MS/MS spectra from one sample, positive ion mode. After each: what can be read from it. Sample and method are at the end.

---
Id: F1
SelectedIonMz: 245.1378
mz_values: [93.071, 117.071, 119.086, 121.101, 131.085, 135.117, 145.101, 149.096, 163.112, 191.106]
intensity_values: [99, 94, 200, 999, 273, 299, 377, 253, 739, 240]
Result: Likely formula C12H20O5 ([M+H]+, ion C12H21O5+). RT = 3.4 min.
Fragment ions: 93.071 = C7H9+; 119.086 = C9H11+; 121.101 = C9H13+; 131.085 = C10H11+; 135.117 = C10H15+; 145.101 = C11H13+; 149.096 = C10H13O+; 163.112 = C11H15O+; 191.106 = C12H15O2+

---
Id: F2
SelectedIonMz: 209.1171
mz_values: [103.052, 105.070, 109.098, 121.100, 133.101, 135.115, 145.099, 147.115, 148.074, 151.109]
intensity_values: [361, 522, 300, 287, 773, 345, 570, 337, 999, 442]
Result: The ion is C12H17O3+. Some main peaks are unassigned, so the spectrum may be mixed. RT = 3.4 min

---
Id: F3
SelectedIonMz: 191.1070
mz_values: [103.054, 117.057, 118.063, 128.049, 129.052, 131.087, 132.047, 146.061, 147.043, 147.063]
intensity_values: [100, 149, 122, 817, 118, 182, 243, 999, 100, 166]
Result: Best ion formula, uncertain: C12H15O2+. This scan alone may not settle the call. Some main peaks are unassigned, so the spectrum may be mixed. RT = 3.4 min

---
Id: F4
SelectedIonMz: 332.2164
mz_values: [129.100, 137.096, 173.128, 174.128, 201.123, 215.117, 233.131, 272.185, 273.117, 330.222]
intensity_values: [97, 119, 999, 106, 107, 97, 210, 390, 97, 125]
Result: Likely formula C15H29N3O5 ([M+H]+, ion C15H30N3O5+). This scan alone may not settle the call. RT = 3.4 min.
Fragment ions: 137.096 = C9H13O+; 173.128 = C8H17N2O2+; 174.128 = C12H16N+; 201.123 = C9H17N2O3+; 215.117 = C13H15N2O+; 272.185 = C14H26NO4+

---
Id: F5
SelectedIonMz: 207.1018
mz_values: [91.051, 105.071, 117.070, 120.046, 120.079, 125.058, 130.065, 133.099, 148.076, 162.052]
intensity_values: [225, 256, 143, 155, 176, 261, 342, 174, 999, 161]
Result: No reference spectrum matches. Formula: undetermined. Fragments with one fitting formula: 130.065 C9H8N+, 117.070 C9H9+. RT = 3.4 min

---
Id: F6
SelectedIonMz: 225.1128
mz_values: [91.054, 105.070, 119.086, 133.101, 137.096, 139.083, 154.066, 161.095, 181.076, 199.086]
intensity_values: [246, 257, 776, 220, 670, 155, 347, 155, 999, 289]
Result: Best ion formula, uncertain: C12H17O4+. Another ion of the same compound would help confirm this. RT = 3.5 min.
Fragment ions: 91.054 = C7H7+; 105.070 = C8H9+; 119.086 = C9H11+; 133.101 = C10H13+; 137.096 = C9H13O+; 161.095 = C11H13O+

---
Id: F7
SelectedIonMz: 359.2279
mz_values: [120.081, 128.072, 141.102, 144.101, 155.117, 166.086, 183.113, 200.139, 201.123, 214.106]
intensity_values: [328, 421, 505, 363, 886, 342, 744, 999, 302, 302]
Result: Best ion formula, uncertain: C16H31N4O5+. This scan alone may not settle the call. RT = 3.5 min.
Fragment ions: 120.081 = C8H10N+; 141.102 = C7H13N2O+; 144.101 = C7H14NO2+; 155.117 = C8H15N2O+; 166.086 = C9H12NO2+; 183.113 = C9H15N2O2+; 200.139 = C9H18N3O2+; 201.123 = C9H17N2O3+

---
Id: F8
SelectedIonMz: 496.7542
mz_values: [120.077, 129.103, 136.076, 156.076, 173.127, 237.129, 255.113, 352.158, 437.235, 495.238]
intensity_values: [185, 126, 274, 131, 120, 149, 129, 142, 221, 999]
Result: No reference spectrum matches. Formula: undetermined. Fragments with one fitting formula: 156.076 C6H10N3O2+, 136.076 C8H10NO+, 129.103 C6H13N2O+. RT = 3.5 min

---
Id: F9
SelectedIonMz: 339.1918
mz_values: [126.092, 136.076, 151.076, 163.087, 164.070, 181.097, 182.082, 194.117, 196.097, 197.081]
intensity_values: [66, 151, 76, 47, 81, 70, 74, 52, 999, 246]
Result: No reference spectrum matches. Ranked ion formulas (unconfirmed): C17H27N2O5+ (score 0.38, explains 87%). Fragments with one fitting formula: 126.092 C7H12NO+. RT = 3.6 min

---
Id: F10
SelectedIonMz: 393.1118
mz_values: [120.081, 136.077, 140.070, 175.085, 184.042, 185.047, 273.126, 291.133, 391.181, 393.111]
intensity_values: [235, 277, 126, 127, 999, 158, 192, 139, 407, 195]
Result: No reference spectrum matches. Formula: undetermined. Fragments with one fitting formula: 120.081 C8H10N+. RT = 3.6 min

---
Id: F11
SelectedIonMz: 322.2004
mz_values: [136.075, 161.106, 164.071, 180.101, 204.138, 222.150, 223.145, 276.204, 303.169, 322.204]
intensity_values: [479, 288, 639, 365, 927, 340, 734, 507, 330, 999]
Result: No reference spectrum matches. Formula: undetermined. RT = 3.6 min

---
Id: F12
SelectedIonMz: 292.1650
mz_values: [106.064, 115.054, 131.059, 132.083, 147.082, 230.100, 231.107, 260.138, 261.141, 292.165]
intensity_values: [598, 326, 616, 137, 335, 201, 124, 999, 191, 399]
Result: Best ion formula, uncertain: C15H22N3O3+. RT = 3.6 min.
Fragment ions: 106.064 = C7H8N+; 115.054 = C9H7+; 131.059 = C8H7N2+; 260.138 = C14H18N3O2+; 292.165 = C15H22N3O3+ (precursor)

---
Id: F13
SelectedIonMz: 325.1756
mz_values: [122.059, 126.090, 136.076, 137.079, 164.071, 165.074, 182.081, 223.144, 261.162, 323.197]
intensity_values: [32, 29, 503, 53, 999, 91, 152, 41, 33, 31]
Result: Best ion formula, uncertain: C16H25N2O5+. This spectrum alone may not be enough to confirm it. RT = 3.6 min.
Fragment ions: 136.076 = C8H10NO+; 164.071 = C9H10NO2+; 182.081 = C9H12NO3+; 223.144 = C12H19N2O2+

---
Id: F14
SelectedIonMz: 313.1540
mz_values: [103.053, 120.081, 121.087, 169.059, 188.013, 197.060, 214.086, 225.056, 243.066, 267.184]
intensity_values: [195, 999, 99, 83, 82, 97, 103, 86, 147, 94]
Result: Tentatively Phe-Phe, NC(Cc1ccccc1)C(=O)NC(Cc1ccccc1)C(=O)O or a related isomer (C18H20N2O3, [M+H]+). RT = 3.7 min.
Fragment ions: 103.053 = C8H7+; 120.081 = C8H10N+; 197.060 = C13H9O2+; 214.086 = C13H12NO2+; 225.056 = C14H9O3+
Structure candidates for C18H20N2O3 [M+H]+, most likely first: Phe-Phe, NC(Cc1ccccc1)C(=O)NC(Cc1ccccc1)C(=O)O, p=0.58; Cc1ccc(NC(=O)NC(Cc2ccccc2)C(=O)O)cc1C, p=0.04; something else, p=0.38

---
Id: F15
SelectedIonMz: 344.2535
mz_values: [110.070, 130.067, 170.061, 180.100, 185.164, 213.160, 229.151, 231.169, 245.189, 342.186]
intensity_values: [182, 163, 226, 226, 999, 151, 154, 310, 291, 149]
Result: Best ion formula, uncertain: C17H34N3O4+. This scan alone may not settle the call. RT = 3.7 min

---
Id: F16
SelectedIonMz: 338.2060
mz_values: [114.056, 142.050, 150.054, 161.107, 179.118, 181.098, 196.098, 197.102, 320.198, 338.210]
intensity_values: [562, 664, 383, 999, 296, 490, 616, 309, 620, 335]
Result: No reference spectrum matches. Ranked ion formulas (unconfirmed): C17H28N3O4+ (score 0.73, explains 65%). Top candidate: [M+H]+ of C17H27N3O4. Assuming C17H28N3O4+: assigned ions: 320.198 C17H26N3O3+, 196.098 C10H14NO3+, 181.098 C9H13N2O2+, 179.118 C10H15N2O+, 161.107 C10H13N2+, 150.054 C8H8NO2+, 142.050 C6H8NO3+. RT = 3.7 min

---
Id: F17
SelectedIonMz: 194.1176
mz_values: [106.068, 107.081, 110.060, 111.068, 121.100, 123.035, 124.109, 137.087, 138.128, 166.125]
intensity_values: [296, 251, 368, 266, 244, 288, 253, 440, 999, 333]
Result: The ion is C11H16NO2+. Some main peaks are unassigned, so the spectrum may be mixed. RT = 3.8 min

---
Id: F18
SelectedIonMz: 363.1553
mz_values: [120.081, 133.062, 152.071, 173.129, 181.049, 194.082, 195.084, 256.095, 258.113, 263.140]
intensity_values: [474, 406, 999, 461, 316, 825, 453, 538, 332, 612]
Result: Likely formula C18H22N2O6 ([M+H]+, ion C18H23N2O6+). This scan alone may not settle the call. RT = 3.8 min.
Fragment ions: 120.081 = C8H10N+; 152.071 = C8H10NO2+; 173.129 = C8H17N2O2+; 181.049 = C9H9O4+; 194.082 = C10H12NO3+; 256.095 = C15H14NO3+; 258.113 = C15H16NO3+; 263.140 = C14H19N2O3+

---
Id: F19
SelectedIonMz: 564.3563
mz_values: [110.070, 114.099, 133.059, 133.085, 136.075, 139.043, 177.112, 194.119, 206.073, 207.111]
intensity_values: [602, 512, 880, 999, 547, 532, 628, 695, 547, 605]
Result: The ion is C24H54NO13+. This scan alone may not settle the call. RT = 3.8 min

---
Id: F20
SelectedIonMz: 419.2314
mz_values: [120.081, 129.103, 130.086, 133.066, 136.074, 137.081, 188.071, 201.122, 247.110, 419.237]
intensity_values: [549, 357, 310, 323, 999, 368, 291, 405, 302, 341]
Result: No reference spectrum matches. Formula: undetermined. Fragments with one fitting formula: 129.103 C6H13N2O+, 120.081 C8H10N+. RT = 3.8 min

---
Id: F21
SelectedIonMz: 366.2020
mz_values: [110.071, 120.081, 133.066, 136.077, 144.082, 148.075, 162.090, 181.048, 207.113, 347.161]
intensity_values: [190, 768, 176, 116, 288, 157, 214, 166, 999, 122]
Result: Likely formula C18H27N3O5 ([M+H]+, ion C18H28N3O5+). RT = 3.8 min.
Fragment ions: 110.071 = C5H8N3+; 120.081 = C8H10N+; 148.075 = C9H10NO+; 207.113 = C11H15N2O2+
Structure candidates for C18H27N3O5 [M+H]+, most likely first: Tyr-Ala-Leu, CC(C)CC(NC(=O)C(C)NC(=O)C(N)Cc1ccc(O)cc1)C(=O)O, p=0.20; Ser-Phe-Ile, CCC(C)C(NC(=O)C(Cc1ccccc1)NC(=O)C(N)CO)C(=O)O, p=0.13; Ser-Phe-Leu, CC(C)CC(NC(=O)C(Cc1ccccc1)NC(=O)C(N)CO)C(=O)O, p=0.11; Phe-Ser-Ile, CCC(C)C(NC(=O)C(CO)NC(=O)C(N)Cc1ccccc1)C(=O)O, p=0.03; Phe-Ser-Leu, CC(C)CC(NC(=O)C(CO)NC(=O)C(N)Cc1ccccc1)C(=O)O, p=0.03; something else, p=0.50

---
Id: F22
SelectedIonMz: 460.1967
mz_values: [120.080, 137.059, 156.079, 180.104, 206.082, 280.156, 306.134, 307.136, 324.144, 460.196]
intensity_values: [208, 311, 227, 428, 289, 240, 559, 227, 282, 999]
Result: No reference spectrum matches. Formula: undetermined. RT = 3.9 min

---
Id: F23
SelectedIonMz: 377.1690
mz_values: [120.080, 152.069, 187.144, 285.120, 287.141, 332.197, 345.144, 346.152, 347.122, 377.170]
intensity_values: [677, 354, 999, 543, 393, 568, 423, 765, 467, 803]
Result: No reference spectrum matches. Formula: undetermined. Neutral losses: CH4O to 345.144. Fragments with one fitting formula: 120.080 C8H10N+. RT = 3.9 min

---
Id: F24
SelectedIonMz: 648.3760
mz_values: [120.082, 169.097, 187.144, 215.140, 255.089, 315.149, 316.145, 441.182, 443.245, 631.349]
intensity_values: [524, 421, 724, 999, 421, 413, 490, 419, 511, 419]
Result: Best ion formula, uncertain: C28H58NO15+. This scan alone may not settle the call. RT = 3.9 min

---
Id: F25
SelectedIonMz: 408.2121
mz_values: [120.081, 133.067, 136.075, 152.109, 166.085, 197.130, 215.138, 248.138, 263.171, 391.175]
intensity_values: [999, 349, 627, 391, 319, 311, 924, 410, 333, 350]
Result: Best ion formula, uncertain: C20H30N3O6+. RT = 3.9 min.
Fragment ions: 120.081 = C8H10N+; 166.085 = C9H12NO2+; 215.138 = C10H19N2O3+; 248.138 = C13H18N3O2+
Structure candidates for C20H29N3O6 [M+H]+, most likely first: Glu-Ile-Phe, CCC(C)C(NC(=O)C(N)CCC(=O)O)C(=O)NC(Cc1ccccc1)C(=O)O, p=0.06; Glu-Leu-Phe, CC(C)CC(NC(=O)C(N)CCC(=O)O)C(=O)NC(Cc1ccccc1)C(=O)O, p=0.04; something else, p=0.90

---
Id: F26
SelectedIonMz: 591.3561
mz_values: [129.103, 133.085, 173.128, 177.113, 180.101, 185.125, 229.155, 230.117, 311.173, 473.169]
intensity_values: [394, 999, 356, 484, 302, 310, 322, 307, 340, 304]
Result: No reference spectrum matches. Formula: undetermined. Fragments with one fitting formula: 129.103 C6H13N2O+. RT = 3.9 min

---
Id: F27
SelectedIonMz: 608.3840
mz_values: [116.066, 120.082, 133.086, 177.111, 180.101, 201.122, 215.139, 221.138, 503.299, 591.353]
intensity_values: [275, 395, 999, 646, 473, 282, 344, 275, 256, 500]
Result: Best ion formula, uncertain: C26H58NO14+. This scan alone may not settle the call. RT = 3.9 min

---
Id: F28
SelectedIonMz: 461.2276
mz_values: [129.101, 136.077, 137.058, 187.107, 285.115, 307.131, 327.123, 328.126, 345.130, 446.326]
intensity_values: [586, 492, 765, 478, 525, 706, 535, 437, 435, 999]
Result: Best ion formula, uncertain: C24H33N2O7+. This scan alone may not settle the call. RT = 4.0 min

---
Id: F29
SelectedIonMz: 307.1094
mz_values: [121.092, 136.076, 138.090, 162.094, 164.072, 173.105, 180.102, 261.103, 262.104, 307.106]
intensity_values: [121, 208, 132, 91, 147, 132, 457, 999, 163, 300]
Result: Best ion formula, uncertain: C18H15N2O3+. This scan alone may not settle the call. RT = 4.0 min.
Fragment ions: 136.076 = C8H10NO+; 261.103 = C17H13N2O+; 307.106 = C18H15N2O3+ (precursor)

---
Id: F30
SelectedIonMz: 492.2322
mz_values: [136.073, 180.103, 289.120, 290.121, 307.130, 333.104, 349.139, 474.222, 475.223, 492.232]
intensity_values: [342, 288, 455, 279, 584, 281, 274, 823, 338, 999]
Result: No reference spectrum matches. Formula: undetermined. Neutral losses: H2O to 474.222. RT = 4.0 min

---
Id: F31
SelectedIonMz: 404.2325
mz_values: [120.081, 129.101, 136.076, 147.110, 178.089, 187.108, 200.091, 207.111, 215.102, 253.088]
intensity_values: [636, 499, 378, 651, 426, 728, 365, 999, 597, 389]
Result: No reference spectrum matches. Formula: undetermined. Fragments with one fitting formula: 136.076 C8H10NO+, 120.081 C8H10N+. RT = 4.0 min

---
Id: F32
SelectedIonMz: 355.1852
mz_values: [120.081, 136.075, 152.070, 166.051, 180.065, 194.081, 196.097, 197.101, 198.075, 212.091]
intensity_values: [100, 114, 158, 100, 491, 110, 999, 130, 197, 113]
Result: Likely formula C17H26N2O6 ([M+H]+, ion C17H27N2O6+). This scan alone may not settle the call. RT = 4.0 min.
Fragment ions: 120.081 = C8H10N+; 136.075 = C8H10NO+; 152.070 = C8H10NO2+; 180.065 = C9H10NO3+; 194.081 = C10H12NO3+; 196.097 = C10H14NO3+; 212.091 = C10H14NO4+

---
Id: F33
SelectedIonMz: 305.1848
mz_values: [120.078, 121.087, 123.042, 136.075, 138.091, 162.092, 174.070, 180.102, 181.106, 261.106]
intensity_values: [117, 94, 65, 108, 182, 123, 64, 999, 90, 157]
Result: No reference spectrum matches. Ranked ion formulas (unconfirmed): C17H25N2O3+ (score 0.13, explains 54%). RT = 4.0 min

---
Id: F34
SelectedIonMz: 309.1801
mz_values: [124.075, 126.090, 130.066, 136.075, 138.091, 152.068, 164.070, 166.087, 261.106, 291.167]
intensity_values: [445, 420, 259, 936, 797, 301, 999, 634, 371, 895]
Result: Best ion formula, uncertain: C16H25N2O4+. RT = 4.1 min.
Fragment ions: 124.075 = C7H10NO+; 130.066 = C9H8N+; 136.075 = C8H10NO+; 138.091 = C8H12NO+; 164.070 = C9H10NO2+; 166.087 = C9H12NO2+

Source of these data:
Sample origin: Homo sapiens
Acquired on: maXis
Study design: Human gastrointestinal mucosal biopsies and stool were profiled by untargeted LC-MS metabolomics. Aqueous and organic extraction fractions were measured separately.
Method: aqueous extract, maXis
Material: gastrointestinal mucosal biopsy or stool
Dataset: Human dataset
